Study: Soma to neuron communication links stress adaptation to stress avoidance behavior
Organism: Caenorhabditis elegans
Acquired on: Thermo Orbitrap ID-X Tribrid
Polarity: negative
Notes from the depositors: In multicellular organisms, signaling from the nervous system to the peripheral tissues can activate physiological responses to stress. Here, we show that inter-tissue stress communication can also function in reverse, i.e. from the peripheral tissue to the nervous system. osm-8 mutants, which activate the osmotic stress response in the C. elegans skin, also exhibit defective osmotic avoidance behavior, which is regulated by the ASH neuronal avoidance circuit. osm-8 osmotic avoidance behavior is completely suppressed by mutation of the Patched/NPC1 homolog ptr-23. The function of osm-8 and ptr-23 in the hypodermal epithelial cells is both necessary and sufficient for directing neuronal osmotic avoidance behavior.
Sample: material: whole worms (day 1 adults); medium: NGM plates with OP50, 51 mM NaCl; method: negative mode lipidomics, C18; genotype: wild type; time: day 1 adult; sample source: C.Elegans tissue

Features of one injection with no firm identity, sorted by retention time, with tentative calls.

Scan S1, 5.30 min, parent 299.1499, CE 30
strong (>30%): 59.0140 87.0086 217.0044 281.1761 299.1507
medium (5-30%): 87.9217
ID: Ion formula C15H23O6-; adduct and structure open. This ion alone may not settle the call. The spectrum may be mixed.

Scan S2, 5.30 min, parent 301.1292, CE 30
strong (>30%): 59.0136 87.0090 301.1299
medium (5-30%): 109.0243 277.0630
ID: Peaks explained: 87.0090 C3H3O3-, 59.0136 C2H3O2-. Tentative composition C14H21O7-. The spectrum may be mixed.

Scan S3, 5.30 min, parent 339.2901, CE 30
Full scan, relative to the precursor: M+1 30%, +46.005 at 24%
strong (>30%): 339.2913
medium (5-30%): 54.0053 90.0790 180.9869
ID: Tentative composition C21H39O3-.

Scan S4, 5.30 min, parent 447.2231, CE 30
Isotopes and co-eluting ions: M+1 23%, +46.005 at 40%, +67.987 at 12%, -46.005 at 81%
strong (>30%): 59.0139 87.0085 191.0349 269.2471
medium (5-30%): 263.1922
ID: Fragments: 191.0349 C10H7O4-, 87.0085 C3H3O3-, 59.0139 C2H3O2-. Tentative composition C21H35O10-.

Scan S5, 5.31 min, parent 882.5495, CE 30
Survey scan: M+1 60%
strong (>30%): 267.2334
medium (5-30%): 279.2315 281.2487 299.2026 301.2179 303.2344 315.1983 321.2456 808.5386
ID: Fragment formulas: 301.2179 C20H29O2-, 299.2026 C20H27O2-, 281.2487 C18H33O2-, 267.2334 C17H31O2-. Tentative composition C47H81NO12P-. Class: Glycerophospholipids.

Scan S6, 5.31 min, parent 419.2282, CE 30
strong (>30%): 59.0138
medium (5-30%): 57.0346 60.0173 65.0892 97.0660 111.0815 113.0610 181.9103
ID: Ion formula C20H35O9-; adduct and structure open. A better scan would help confirm this. The spectrum may be mixed.

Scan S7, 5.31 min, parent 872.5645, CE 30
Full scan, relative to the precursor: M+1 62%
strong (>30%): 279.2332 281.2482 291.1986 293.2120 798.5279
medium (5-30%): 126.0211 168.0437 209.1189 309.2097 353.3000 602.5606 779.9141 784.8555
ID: Fragments: 293.2120 C18H29O3-, 281.2482 C18H33O2-, 279.2332 C18H31O2-. Tentative composition C46H83NO12P-. Class: Glycerophospholipids.

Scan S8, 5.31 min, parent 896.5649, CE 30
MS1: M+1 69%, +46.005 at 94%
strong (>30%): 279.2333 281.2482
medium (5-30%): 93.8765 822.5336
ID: Tentative composition C48H83NO12P-. A better scan would help confirm this.

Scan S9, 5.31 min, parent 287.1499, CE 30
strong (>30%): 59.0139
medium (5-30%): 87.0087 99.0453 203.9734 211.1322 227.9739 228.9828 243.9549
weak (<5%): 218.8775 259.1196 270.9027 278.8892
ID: Main product ions: 99.0453 C5H7O2-, 87.0087 C3H3O3-, 59.0139 C2H3O2-. Tentative composition C14H23O6-. The spectrum may be mixed.

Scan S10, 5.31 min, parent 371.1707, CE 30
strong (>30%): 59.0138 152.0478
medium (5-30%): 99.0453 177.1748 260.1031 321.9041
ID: Peaks explained: 99.0453 C5H7O2-, 59.0138 C2H3O2-. Tentative composition C18H27O8-. The spectrum may be mixed.

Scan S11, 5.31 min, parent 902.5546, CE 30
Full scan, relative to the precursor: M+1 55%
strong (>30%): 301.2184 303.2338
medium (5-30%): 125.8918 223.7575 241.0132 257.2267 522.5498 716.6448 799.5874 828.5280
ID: Fragments: 303.2338 C20H31O2-, 257.2267 C19H29-. Tentative composition C50H81NO11P-.

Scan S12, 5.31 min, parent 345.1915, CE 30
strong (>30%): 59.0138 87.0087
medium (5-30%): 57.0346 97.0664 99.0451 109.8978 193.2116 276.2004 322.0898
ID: Main product ions: 87.0087 C3H3O3-, 59.0138 C2H3O2-. Tentative composition C17H29O7-. The spectrum may be mixed.

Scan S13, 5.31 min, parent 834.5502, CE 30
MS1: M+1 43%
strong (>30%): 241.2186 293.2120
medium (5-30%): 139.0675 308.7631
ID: Tentative composition C43H81NO12P-. A better scan would help confirm this.

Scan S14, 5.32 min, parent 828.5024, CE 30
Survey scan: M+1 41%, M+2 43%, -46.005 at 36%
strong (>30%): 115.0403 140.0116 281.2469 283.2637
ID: Assigned ions: 283.2637 C18H35O2-, 140.0116 C2H7NO4P-. Tentative composition C43H75NO12P-.

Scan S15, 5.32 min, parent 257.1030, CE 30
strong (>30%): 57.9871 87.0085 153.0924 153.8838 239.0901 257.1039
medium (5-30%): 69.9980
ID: Ion formula C12H17O6-; adduct and structure open. A better scan would help confirm this. The spectrum may be mixed.

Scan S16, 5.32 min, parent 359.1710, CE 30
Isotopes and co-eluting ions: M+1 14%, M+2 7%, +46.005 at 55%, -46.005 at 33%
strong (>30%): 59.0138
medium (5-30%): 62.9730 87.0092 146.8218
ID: Assigned ions: 87.0092 C3H3O3-, 59.0138 C2H3O2-. Tentative composition C17H27O8-.

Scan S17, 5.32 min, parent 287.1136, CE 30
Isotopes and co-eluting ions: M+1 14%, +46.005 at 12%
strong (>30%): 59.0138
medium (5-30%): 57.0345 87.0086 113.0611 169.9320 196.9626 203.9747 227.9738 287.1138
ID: Fragment formulas: 87.0086 C3H3O3-, 59.0138 C2H3O2-. Tentative composition C13H19O7-.

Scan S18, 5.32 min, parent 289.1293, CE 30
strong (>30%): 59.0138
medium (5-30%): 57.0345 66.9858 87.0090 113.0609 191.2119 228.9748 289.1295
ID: Peaks explained: 113.0609 C6H9O2-, 87.0090 C3H3O3-, 59.0138 C2H3O2-. Tentative composition C13H21O7-. The spectrum may be mixed.

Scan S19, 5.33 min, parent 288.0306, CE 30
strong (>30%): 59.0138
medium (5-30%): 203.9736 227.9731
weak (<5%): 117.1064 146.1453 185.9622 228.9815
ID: Ranked ion formulas (unconfirmed): C11H12Cl2N3O2-, score 0.58. The first would be C11H13Cl2N3O2 as [M-H]-. Under C11H12Cl2N3O2-: main product ions: 227.9731 C8H4Cl2N3O-, 59.0138 C2H3O2-. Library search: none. The spectrum may be mixed.

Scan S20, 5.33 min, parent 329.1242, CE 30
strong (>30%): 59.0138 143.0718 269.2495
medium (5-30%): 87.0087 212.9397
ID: Ion formula C15H21O8-; adduct and structure open. A better scan would help confirm this. The spectrum may be mixed.

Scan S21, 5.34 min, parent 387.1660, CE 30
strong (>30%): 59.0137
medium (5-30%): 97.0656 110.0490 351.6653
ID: Ion formula C18H27O9-; adduct and structure open. A better scan would help confirm this. The spectrum may be mixed.

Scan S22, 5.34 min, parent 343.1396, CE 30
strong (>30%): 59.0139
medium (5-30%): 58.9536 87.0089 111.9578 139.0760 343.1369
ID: Tentative composition C16H23O8-. The spectrum may be mixed.

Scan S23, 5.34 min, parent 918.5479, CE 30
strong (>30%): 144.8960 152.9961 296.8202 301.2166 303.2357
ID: Tentative composition C50H81NO12P-. A better scan would help confirm this.

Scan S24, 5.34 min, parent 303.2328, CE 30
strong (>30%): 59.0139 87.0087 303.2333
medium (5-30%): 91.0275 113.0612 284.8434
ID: Tentative composition C20H31O2-. A better scan would help confirm this. The spectrum may be mixed.

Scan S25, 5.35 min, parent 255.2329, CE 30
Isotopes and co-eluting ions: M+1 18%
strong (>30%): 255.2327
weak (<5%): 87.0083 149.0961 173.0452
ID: Tentative composition C16H31O2-. Possibly formed in the source.

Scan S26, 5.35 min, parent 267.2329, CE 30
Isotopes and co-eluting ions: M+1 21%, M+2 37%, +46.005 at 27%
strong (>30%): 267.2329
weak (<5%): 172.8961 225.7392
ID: Ion formula C17H31O2-; adduct and structure open. A better scan would help confirm this.

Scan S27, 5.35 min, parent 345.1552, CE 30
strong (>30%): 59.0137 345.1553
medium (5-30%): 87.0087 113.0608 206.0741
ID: Fragments: 113.0608 C6H9O2-, 87.0087 C3H3O3-, 59.0137 C2H3O2-. Tentative composition C16H25O8-. The spectrum may be mixed.

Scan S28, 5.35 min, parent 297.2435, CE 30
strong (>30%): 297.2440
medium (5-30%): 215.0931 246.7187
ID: Tentative composition C18H33O3-. A better scan would help confirm this. The spectrum may be mixed.

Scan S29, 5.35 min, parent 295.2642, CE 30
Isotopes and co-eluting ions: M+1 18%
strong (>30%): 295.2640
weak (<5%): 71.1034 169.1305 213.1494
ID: Tentative composition C19H35O2-. A better scan would help confirm this.
